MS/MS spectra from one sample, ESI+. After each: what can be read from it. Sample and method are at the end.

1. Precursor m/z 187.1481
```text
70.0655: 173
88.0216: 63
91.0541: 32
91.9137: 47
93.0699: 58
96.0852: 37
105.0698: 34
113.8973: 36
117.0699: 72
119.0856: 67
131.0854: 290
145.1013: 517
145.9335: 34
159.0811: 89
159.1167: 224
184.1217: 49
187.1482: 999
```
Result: Neutral losses: C2H4 to 159.1167, C3H6 to 145.1013, C4H8 to 131.0854, C5H8 to 119.0856. By mass alone: 159.1167 C12H15+, 145.1013 C11H13+, 131.0854 C10H11+, 119.0856 C9H11+, 117.0699 C9H9+, 105.0698 C8H9+, 93.0699 C7H9+, 91.0541 C7H7+. RT = 3.6 min

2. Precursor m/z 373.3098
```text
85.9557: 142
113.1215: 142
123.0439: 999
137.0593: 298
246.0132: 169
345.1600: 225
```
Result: Tentative composition C25H41O2+. Confidence 0.71. RT = 7.4 min.
Assigned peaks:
- 137.0593: C8H9O2+
- 123.0439: C7H7O2+
Ranked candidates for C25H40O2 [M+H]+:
- 9% 5-(10,13-Nonadecadienyl)-1,3-benzenediol, CCCCCC=CCC=CCCCCCCCCCc1cc(O)cc(O)c1
- 4% 5-((8Z,11Z)-nonadeca-8,11-dien-1-yl)resorcinol, CCCCCCCC=CCC=CCCCCCCCc1cc(O)cc(O)c1
- 87% something else

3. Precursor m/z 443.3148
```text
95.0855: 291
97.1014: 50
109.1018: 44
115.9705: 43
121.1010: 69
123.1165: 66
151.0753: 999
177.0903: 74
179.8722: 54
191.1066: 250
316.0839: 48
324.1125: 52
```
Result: [M+H]+ of C28H42O4; a weak lead is COc1cc(C)c2c(c1)CCC(C)(CCC=C(C)CCC=C(C)CCCC(C)C(=O)O)O2 or something close to it. Confidence 0.52. RT = 7.6 min.
Assigned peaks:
- 191.1066: C12H15O2+
- 177.0903: C11H13O2+
- 151.0753: C9H11O2+
- 123.1165: C9H15+
- 121.1010: C9H13+
- 109.1018: C8H13+
- 97.1014: C7H13+
- 95.0855: C7H11+
Ranked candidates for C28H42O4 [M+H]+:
- 14% CC(=CCCC1(C)CCc2c(C)c(O)cc(C)c2O1)CCC=C(C)CCCC(C)C(=O)O
- 10% CC(=CCCC1(C)CCc2cc(O)c(C)c(C)c2O1)CCC=C(C)CCCC(C)C(=O)O (in silico)
- 8% COC(=O)C(C)CCCC(C)=CCCC(C)=CCCC1(C)CCc2cc(O)cc(C)c2O1
- 7% COc1cc(C)c2c(c1)CCC(C)(CCC=C(C)CCC=C(C)CCCC(C)C(=O)O)O2
- 61% something else

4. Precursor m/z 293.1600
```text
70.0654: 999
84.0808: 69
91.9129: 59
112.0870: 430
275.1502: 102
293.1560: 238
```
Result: C14H21N4O3+; most likely C14H20N4O3 as [M+H]+. No structure assigned. Confidence 0.76. RT = 0.7 min.
Assigned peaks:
- 275.1502: C14H19N4O2+
- 112.0870: C5H10N3+
- 84.0808: C5H10N+
- 70.0654: C4H8N+

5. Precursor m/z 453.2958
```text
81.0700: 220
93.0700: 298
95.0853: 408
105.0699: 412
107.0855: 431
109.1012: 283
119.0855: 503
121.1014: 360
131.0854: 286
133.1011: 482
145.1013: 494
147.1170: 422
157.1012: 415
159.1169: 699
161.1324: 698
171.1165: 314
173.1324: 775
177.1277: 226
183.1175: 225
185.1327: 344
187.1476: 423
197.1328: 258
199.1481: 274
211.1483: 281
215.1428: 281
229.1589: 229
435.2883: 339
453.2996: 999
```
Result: Tentative composition C27H42NaO4+. This ion alone may not settle the call. Confidence 0.60. RT = 4.5 min.
Assigned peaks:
- 453.2996: C27H42NaO4+ precursor
- 435.2883: C27H40NaO3+
- 229.1589: C16H21O+
- 215.1428: C15H19O+
- 211.1483: C16H19+
- 199.1481: C15H19+
- 197.1328: C15H17+
- 187.1476: C14H19+
- 185.1327: C14H17+
- 183.1175: C14H15+
- 177.1277: C12H17O+
- 173.1324: C13H17+
- 171.1165: C13H15+
- 161.1324: C12H17+
- 159.1169: C12H15+
- 157.1012: C12H13+
- 147.1170: C11H15+
- 145.1013: C11H13+
- 133.1011: C10H13+
- 131.0854: C10H11+
- 121.1014: C9H13+
- 119.0855: C9H11+
- 109.1012: C8H13+
- 107.0855: C8H11+
- 105.0699: C8H9+
- 95.0853: C7H11+
- 93.0700: C7H9+
- 81.0700: C6H9+

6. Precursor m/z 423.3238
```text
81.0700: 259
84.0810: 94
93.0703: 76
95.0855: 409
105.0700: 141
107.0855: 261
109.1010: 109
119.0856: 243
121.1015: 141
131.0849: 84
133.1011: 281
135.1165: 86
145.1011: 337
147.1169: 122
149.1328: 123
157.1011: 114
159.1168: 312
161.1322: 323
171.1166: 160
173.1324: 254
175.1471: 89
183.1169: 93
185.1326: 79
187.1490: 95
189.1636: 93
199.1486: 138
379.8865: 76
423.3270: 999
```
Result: By mass alone: 173.1324 C13H17+, 171.1166 C13H15+, 161.1322 C12H17+, 159.1168 C12H15+, 157.1011 C12H13+, 149.1328 C11H17+, 147.1169 C11H15+, 145.1011 C11H13+, 135.1165 C10H15+, 133.1011 C10H13+, 131.0849 C10H11+, 121.1015 C9H13+, 119.0856 C9H11+, 109.1010 C8H13+, 107.0855 C8H11+, 105.0700 C8H9+, 95.0855 C7H11+, 93.0703 C7H9+, 84.0810 C5H10N+, 81.0700 C6H9+. Often a marker: 84.0810 (lysine or pipecolate immonium); isomers are possible. RT = 4.3 min

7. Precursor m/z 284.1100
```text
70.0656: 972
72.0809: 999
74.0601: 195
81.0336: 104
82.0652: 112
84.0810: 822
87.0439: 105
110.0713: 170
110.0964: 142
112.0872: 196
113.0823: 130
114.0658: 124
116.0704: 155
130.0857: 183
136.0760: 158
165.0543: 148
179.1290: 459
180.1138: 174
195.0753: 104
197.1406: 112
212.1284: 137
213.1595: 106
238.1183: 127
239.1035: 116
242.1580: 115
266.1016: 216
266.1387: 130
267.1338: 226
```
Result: By mass alone: 116.0704 C5H10NO2+, 114.0658 C4H8N3O+, 113.0823 C4H9N4+, 110.0964 C7H12N+, 110.0713 C5H8N3+, 87.0439 C4H7O2+, 84.0810 C5H10N+, 82.0652 C5H8N+, 81.0336 C5H5O+, 74.0601 C3H8NO+, 72.0809 C4H10N+, 70.0656 C4H8N+. Often a marker: 110.0713 (histidine immonium), 84.0810 (lysine or pipecolate immonium), 70.0656 (proline immonium); isomers are possible. Formula candidates: C17H18NOS+ 0.47; C11H19NNaO6+ 0.19. RT = 0.4 min

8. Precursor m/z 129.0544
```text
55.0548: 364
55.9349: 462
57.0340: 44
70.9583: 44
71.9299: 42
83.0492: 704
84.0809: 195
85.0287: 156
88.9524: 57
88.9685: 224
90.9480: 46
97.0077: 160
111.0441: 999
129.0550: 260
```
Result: Neutral losses: H2O to 111.0441, CH2O2 to 83.0492, C2H2O3 to 55.0548. By mass alone: 111.0441 C6H7O2+, 85.0287 C4H5O2+, 83.0492 C5H7O+, 55.0548 C4H7+. RT = 3.2 min

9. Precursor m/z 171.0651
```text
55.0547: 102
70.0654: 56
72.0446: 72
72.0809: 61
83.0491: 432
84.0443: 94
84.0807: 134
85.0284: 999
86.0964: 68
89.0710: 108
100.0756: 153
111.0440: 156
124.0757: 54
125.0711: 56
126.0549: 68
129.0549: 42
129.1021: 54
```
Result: Neutral losses: C2H4O2 to 111.0440. By mass alone: 126.0549 C6H8NO2+, 125.0711 C6H9N2O+, 111.0440 C6H7O2+, 89.0710 C3H9N2O+, 85.0284 C4H5O2+, 83.0491 C5H7O+, 55.0547 C4H7+. RT = 0.4 min

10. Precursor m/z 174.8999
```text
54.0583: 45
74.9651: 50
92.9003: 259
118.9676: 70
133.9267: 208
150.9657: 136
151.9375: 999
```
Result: Likely inorganic or metal-containing ion. Confidence 0.80. RT = 12.1 min

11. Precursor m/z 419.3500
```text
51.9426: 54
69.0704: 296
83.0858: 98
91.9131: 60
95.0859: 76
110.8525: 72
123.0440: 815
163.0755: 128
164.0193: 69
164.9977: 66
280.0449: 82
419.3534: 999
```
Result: Tentative composition C27H47O3+. Confidence 0.56. RT = 7.3 min.
Assigned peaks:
- 419.3534: C27H47O3+ precursor
- 163.0755: C10H11O2+
- 123.0440: C7H7O2+
- 95.0859: C7H11+
- 83.0858: C6H11+
- 69.0704: C5H9+

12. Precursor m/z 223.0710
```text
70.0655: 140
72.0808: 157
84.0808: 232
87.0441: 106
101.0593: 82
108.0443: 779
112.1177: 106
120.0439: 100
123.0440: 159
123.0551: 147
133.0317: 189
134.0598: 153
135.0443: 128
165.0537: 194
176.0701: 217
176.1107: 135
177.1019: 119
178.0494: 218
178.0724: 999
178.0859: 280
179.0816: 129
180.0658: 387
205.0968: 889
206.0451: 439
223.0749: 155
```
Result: Tentative composition C10H11N2O4+. This ion alone may not settle the call. RT = 0.4 min

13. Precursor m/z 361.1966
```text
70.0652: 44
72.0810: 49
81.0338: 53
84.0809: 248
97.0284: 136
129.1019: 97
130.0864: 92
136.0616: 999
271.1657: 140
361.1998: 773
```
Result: By mass alone: 136.0616 C5H6N5+, 130.0864 C6H12NO2+, 129.1019 C6H13N2O+, 97.0284 C5H5O2+, 84.0809 C5H10N+, 81.0338 C5H5O+. Often a marker: 136.0616 (protonated adenine), 84.0809 (lysine or pipecolate immonium); isomers are possible. RT = 0.3 min

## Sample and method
Organism or sample type: Mus musculus
Mass spectrometer: Q Exactive
Study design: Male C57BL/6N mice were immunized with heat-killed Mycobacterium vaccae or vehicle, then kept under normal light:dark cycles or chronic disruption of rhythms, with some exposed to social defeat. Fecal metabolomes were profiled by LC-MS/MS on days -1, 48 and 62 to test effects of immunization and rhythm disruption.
Sample metadata: material: feces; time: day -1; social defeat: SD; strain: C57BL/6N; treatment: heat-killed Mycobacterium vaccae immunization (vs vehicle); method: C18 reverse phase, positive mode, Q Exactive; setting: chronic disruption of rhythms; latitude and longitude as deposited: 40.10 N, 107.25 W
Data set: ONR Primary - Stool
Repository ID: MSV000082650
